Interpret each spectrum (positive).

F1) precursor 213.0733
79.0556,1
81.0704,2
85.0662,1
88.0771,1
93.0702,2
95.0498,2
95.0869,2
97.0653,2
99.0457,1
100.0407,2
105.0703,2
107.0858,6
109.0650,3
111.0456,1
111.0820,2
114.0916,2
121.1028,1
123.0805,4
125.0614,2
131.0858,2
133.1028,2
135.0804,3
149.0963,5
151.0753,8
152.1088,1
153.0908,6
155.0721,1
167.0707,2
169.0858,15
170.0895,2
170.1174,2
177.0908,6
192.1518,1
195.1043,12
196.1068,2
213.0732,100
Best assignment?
Ion formula probably C8H14NaO5+. Another ion of the same compound would help confirm this. RT 1.4 min.

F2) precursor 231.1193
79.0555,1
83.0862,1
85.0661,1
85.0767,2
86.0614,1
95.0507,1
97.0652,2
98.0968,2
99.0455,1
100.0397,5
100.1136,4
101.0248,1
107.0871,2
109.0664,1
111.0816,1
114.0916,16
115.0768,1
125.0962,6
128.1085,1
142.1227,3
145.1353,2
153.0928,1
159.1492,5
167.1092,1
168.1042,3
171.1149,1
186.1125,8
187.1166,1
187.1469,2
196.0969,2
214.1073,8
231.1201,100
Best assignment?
No confident formula. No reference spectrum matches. RT 1.4 min.

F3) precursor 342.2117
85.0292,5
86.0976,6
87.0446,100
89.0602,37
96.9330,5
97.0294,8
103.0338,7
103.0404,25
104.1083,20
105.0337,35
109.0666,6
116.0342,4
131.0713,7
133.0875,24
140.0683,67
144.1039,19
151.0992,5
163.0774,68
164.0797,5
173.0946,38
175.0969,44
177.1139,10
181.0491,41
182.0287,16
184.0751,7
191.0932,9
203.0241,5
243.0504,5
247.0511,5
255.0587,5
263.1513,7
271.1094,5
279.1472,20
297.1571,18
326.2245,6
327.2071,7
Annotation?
Composition C14H32NO8+; not identified further. This scan alone may not settle the call. RT 1.4 min.

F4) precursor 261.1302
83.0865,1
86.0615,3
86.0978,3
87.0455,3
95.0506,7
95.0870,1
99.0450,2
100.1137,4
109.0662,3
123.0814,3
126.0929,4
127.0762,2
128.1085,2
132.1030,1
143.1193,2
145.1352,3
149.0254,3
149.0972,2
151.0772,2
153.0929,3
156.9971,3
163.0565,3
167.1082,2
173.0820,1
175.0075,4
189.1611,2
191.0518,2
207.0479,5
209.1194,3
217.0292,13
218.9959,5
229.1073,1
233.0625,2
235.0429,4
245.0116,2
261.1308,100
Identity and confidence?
By mass alone: 123.0814 C8H11O+. No confident formula. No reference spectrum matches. RT 1.4 min.

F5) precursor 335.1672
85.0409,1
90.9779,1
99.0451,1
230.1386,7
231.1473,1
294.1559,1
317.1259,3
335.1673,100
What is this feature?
Composition C13H28NaO8+; not identified further. Another ion of the same compound would help confirm this. RT 1.4 min.

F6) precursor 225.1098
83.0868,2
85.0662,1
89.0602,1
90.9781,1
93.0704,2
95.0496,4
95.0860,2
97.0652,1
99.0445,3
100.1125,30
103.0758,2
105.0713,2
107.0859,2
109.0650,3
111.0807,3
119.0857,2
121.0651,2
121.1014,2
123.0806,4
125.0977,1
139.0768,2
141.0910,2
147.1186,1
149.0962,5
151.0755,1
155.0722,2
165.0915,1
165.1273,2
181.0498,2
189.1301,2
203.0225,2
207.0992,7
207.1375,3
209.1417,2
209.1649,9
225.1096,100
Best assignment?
Ion formula probably C10H18NaO4+. RT 1.4 min.

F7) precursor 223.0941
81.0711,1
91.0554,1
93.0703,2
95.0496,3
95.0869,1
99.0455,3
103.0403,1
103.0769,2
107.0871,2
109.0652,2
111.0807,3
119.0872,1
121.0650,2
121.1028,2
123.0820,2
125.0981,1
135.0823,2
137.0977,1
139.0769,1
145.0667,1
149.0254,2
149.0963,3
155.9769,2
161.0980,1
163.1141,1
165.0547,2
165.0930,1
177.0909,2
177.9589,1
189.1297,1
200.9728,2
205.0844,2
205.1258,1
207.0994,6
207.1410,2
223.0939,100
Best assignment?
Composition C10H16NaO4+; not identified further. This scan alone may not settle the call. RT 1.5 min.

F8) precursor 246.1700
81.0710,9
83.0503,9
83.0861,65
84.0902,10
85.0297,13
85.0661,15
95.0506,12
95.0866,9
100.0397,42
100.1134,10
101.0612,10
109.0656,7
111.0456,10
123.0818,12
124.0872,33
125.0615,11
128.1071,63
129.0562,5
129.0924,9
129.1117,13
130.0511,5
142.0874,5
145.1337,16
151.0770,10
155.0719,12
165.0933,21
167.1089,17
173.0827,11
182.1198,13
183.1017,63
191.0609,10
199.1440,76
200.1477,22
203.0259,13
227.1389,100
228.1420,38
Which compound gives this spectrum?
Ion formula probably C12H24NO4+. RT 1.5 min.

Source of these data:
Listed for the study as a whole: Homo sapiens, environmental samples
MS platform: Orbitrap (Q-Exactive)
Study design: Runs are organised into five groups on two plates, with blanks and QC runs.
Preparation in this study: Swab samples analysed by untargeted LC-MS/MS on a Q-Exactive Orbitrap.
Material: swab
MassIVE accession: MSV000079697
